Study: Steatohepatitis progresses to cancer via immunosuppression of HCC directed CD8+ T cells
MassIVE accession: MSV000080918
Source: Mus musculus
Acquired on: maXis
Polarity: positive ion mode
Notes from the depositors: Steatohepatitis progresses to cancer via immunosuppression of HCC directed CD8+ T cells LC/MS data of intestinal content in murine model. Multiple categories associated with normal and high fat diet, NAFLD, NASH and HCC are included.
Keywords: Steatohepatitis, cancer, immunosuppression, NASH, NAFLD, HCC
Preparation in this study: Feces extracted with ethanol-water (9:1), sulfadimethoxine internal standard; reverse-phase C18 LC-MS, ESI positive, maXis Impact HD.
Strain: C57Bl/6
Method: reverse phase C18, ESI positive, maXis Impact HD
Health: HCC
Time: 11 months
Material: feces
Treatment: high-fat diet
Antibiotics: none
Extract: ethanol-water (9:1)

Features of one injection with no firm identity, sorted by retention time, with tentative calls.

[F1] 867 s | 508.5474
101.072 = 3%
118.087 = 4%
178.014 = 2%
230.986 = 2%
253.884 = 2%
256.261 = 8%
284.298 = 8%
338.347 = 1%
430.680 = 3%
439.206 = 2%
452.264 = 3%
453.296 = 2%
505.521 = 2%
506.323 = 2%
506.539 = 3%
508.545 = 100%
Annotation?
Tentative composition C34H70NO+. A better scan would help confirm this.

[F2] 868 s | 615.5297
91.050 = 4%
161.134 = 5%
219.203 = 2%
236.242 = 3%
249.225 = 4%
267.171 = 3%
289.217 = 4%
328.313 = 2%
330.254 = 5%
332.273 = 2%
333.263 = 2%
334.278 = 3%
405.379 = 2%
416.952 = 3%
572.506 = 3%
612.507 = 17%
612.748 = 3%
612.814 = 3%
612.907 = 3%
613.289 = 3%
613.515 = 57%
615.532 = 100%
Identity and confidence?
Tentative formulas, best first: C35H71N2O6+, score 0.21. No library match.

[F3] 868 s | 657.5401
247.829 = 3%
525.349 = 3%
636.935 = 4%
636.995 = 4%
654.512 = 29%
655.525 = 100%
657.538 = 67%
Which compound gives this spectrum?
Tentative composition C40H74NaO5+. A better scan would help confirm this.

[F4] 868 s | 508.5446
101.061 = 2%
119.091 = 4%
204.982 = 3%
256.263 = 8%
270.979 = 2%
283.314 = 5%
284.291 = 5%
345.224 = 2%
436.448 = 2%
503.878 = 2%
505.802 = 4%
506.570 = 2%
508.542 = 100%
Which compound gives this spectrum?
Tentative composition C34H70NO+.

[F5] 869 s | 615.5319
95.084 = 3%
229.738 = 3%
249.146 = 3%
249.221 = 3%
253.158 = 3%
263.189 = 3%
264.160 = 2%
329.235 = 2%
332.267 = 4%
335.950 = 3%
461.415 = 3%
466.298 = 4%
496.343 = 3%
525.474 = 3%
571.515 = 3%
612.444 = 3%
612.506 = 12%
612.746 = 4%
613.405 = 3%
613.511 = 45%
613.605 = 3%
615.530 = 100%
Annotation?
Tentative formulas, best first: C35H71N2O6+, score 0.09. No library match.

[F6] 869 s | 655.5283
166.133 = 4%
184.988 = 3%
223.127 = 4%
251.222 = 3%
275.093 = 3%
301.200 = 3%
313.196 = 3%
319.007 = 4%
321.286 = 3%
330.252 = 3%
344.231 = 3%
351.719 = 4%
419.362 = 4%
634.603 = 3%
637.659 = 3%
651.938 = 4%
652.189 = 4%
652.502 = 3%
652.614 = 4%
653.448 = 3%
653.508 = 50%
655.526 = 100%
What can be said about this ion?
Tentative composition C40H72NaO5+. A better scan would help confirm this.

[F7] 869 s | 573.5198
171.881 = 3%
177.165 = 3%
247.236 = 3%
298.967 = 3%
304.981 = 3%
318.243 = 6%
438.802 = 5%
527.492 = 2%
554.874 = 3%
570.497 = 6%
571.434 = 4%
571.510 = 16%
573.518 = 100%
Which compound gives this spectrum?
Tentative composition C36H70NaO3+. This ion alone may not settle the call.

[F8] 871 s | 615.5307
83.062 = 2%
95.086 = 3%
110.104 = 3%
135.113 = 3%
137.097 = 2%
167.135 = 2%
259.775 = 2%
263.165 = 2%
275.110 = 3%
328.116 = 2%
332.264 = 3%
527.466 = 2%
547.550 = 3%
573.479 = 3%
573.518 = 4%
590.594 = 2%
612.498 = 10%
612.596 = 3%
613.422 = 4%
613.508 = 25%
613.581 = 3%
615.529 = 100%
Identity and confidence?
Neutral losses: C2H2O to 573.518. By mass alone: 95.086 C7H11+. Formula: undetermined. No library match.

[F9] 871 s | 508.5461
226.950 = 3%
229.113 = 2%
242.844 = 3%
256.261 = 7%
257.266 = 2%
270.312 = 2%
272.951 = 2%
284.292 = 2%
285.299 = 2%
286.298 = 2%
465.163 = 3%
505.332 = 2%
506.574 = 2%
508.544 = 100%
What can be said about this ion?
Tentative composition C34H70NO+.

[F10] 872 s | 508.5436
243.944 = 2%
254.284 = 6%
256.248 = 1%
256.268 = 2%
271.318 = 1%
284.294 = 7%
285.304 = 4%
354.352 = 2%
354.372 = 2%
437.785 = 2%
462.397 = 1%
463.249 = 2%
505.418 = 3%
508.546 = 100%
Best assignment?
Tentative composition C34H70NO+.

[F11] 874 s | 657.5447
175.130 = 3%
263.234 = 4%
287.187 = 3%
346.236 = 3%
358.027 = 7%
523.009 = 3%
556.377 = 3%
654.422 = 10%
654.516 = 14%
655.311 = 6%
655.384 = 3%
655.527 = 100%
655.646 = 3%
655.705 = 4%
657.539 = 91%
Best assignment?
Tentative composition C40H74NaO5+. A better scan would help confirm this.

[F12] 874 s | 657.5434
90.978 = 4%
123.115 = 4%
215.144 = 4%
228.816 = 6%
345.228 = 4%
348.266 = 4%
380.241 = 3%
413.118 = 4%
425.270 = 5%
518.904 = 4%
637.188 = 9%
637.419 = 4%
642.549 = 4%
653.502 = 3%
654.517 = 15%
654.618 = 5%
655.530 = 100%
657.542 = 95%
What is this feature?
Tentative composition C40H74NaO5+. A better scan would help confirm this.

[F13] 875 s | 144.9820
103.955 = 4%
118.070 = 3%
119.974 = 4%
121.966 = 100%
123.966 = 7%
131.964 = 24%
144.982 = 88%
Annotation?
Reads as inorganic or metal-containing ion. Confidence 0.80.

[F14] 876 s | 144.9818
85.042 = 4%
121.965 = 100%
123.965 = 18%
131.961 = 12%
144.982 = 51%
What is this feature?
Reads as inorganic or metal-containing ion. Confidence 0.80.

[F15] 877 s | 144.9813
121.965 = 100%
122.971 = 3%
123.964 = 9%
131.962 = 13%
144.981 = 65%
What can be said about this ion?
Reads as inorganic or metal-containing ion. Confidence 0.80.

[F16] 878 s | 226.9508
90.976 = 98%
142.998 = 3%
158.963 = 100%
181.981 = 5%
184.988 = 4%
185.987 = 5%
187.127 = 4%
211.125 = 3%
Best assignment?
Reads as inorganic or metal-containing ion. Confidence 0.80.

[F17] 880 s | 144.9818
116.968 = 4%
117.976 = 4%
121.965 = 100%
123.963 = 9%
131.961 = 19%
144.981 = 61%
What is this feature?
Reads as inorganic or metal-containing ion. Confidence 0.80.

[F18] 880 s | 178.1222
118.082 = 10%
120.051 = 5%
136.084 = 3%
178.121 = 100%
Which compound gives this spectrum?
Tentative composition C11H16NO+.

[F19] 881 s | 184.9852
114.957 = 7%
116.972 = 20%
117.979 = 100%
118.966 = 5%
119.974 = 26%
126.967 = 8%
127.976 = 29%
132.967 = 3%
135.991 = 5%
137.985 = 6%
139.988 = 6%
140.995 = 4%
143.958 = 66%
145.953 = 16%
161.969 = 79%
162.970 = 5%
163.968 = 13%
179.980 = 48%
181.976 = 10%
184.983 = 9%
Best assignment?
Reads as inorganic or metal-containing ion. Confidence 0.80.

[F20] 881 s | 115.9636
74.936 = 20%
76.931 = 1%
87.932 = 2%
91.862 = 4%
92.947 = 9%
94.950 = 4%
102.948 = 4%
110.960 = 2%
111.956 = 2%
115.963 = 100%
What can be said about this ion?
Reads as inorganic or metal-containing ion. Confidence 0.80.

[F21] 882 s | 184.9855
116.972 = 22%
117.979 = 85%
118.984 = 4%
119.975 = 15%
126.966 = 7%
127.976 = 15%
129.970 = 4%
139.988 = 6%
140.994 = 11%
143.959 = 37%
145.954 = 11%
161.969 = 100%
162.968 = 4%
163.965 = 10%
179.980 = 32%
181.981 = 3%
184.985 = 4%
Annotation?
Reads as inorganic or metal-containing ion. Confidence 0.80.

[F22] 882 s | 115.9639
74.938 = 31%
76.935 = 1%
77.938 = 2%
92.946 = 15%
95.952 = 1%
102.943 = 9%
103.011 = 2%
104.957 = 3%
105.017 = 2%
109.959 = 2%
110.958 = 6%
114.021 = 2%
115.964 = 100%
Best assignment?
Reads as inorganic or metal-containing ion. Confidence 0.80.
